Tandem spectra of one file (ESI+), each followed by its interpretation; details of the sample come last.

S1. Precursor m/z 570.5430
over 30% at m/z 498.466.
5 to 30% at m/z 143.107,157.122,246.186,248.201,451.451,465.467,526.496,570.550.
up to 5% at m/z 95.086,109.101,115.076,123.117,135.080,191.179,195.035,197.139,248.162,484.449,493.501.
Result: Ion formula probably C35H72NO4+. Eluted at 66.3 min.

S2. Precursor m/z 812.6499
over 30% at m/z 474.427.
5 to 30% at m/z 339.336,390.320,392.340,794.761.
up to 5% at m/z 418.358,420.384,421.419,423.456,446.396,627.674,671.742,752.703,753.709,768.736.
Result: Composition C47H91NO7P+; not identified further. This scan alone may not settle the call. Eluted at 65.3 min.

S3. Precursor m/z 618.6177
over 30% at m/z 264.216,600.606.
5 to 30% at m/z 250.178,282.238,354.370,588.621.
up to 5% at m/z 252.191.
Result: Reads as inorganic or metal-containing ion. (p = 0.80). Eluted at 64.7 min.

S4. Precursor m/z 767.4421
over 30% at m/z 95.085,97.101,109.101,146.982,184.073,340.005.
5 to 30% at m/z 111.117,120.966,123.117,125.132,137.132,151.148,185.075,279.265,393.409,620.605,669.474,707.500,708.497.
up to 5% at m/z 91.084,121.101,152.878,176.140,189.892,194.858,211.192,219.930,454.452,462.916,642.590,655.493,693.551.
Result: By mass alone: 151.148 C11H19+, 137.132 C10H17+, 125.132 C9H17+, 123.117 C9H15+, 111.117 C8H15+, 109.101 C8H13+, 97.101 C7H13+, 95.085 C7H11+. Formula: undetermined. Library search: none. Eluted at 65.2 min.

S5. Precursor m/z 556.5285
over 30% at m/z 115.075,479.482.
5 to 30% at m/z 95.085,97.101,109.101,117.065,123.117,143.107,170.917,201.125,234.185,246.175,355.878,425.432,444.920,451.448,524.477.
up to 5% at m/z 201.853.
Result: Ion formula probably C34H70NO4+. (p = 0.75). Eluted at 65.5 min.
Assigned peaks: 95.085: C7H11+ | 97.101: C7H13+ | 109.101: C8H13+ | 115.075: C6H11O2+ | 123.117: C9H15+ | 143.107: C8H15O2+ | 234.185: C15H24NO+ | 479.482: C32H63O2+ (C2H7NO2 lost)

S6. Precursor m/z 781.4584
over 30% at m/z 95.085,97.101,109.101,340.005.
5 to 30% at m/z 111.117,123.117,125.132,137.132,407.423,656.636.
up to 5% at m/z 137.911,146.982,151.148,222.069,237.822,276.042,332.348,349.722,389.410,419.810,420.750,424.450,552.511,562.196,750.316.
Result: By mass alone: 137.132 C10H17+, 125.132 C9H17+, 123.117 C9H15+, 111.117 C8H15+, 109.101 C8H13+, 97.101 C7H13+, 95.085 C7H11+. Formula: undetermined. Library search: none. Eluted at 65.8 min.

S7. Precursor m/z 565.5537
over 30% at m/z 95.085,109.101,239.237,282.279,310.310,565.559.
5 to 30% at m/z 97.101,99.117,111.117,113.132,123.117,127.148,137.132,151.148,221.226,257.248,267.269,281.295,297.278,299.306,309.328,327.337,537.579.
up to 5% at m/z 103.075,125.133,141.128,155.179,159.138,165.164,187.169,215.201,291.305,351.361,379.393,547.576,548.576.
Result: By mass alone: 165.164 C12H21+, 159.138 C9H19O2+, 155.179 C11H23+, 151.148 C11H19+, 141.128 C9H17O+, 137.132 C10H17+, 127.148 C9H19+, 125.133 C9H17+, 123.117 C9H15+, 113.132 C8H17+, 111.117 C8H15+, 109.101 C8H13+, 99.117 C7H15+, 97.101 C7H13+, 95.085 C7H11+. Formula: undetermined. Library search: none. Eluted at 65.2 min.

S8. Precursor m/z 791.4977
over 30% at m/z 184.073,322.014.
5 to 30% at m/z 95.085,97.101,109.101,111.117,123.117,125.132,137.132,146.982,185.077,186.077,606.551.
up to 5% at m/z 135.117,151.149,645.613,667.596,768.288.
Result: By mass alone: 137.132 C10H17+, 125.132 C9H17+, 123.117 C9H15+, 111.117 C8H15+, 109.101 C8H13+, 97.101 C7H13+, 95.085 C7H11+. Formula: undetermined. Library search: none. Eluted at 65.2 min.

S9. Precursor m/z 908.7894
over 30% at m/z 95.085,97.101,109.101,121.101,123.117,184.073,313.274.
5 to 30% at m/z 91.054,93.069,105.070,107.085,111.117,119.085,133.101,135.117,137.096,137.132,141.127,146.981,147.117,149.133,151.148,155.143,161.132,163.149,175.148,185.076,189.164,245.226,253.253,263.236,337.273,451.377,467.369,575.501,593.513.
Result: By mass alone: 163.149 C12H19+, 161.132 C12H17+, 155.143 C10H19O+, 151.148 C11H19+, 149.133 C11H17+, 147.117 C11H15+, 141.127 C9H17O+, 137.132 C10H17+, 137.096 C9H13O+, 135.117 C10H15+, 133.101 C10H13+, 123.117 C9H15+, 121.101 C9H13+, 119.085 C9H11+, 111.117 C8H15+, 109.101 C8H13+, 107.085 C8H11+, 105.070 C8H9+, 97.101 C7H13+, 95.085 C7H11+, 93.069 C7H9+, 91.054 C7H7+. Formula: undetermined. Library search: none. Eluted at 65.4 min.

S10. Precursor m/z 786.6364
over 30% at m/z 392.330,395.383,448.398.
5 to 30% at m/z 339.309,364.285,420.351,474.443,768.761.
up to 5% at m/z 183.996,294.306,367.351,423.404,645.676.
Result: A weak lead: PE O-40:2, C45H88NO7P, [M+H]+. This scan alone may not settle the call. (p = 0.57). Eluted at 65.2 min.
Assigned peaks: 364.285: C22H38NO3+

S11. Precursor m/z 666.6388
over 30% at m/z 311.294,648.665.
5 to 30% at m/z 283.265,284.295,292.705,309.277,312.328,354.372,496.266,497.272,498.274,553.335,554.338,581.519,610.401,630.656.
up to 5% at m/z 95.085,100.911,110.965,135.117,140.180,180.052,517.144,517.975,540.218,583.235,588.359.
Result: Ion formula probably C42H84NO4+. Eluted at 64.7 min.

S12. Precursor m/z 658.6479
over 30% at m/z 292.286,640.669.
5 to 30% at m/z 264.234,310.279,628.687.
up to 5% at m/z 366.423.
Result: Composition C44H84NO2+; not identified further. This scan alone may not settle the call. Much of the strong signal is not assigned to this ion. Eluted at 65.5 min.

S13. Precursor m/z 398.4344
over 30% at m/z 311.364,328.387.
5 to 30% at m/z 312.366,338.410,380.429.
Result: Composition C26H56NO+; not identified further. This scan alone may not settle the call. Eluted at 66.3 min.

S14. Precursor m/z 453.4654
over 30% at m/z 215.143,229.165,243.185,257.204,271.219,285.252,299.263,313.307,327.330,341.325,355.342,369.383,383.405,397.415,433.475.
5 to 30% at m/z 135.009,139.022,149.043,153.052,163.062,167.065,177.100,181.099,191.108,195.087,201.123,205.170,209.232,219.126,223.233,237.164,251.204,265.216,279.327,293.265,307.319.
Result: Ion formula probably C30H61O2+. Much of the strong signal is not assigned to this ion. Eluted at 65.8 min.

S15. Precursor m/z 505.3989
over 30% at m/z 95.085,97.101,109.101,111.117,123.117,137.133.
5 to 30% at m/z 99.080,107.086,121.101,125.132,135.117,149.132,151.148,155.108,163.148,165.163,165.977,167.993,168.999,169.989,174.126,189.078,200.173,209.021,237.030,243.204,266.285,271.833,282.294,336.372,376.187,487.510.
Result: Ion formula probably C30H53N2O4+. This scan alone may not settle the call. (p = 0.71). Eluted at 65.0 min.
Assigned peaks: 95.085: C7H11+ | 97.101: C7H13+ | 99.080: C6H11O+ | 107.086: C8H11+ | 109.101: C8H13+ | 111.117: C8H15+ | 121.101: C9H13+ | 123.117: C9H15+ | 125.132: C9H17+ | 135.117: C10H15+ | 137.133: C10H17+ | 149.132: C11H17+ | 151.148: C11H19+ | 163.148: C12H19+ | 165.163: C12H21+ | 189.078: C11H11NO2+• | 266.285: C18H36N+

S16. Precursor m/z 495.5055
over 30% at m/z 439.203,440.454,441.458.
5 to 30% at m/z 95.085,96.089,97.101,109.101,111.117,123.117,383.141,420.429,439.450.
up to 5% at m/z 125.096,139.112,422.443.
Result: By mass alone: 123.117 C9H15+, 111.117 C8H15+, 109.101 C8H13+, 97.101 C7H13+, 95.085 C7H11+. Formula: undetermined. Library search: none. Eluted at 64.9 min.

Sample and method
Organism or sample type: Homo sapiens
Instrument: LTQ Orbitrap Velos
Method: lipidomics, positive mode
Material: Calu-3 2B4 cells
Treatment: MERS-CoV delta4b mutant infection
Time: 18 hours
Project: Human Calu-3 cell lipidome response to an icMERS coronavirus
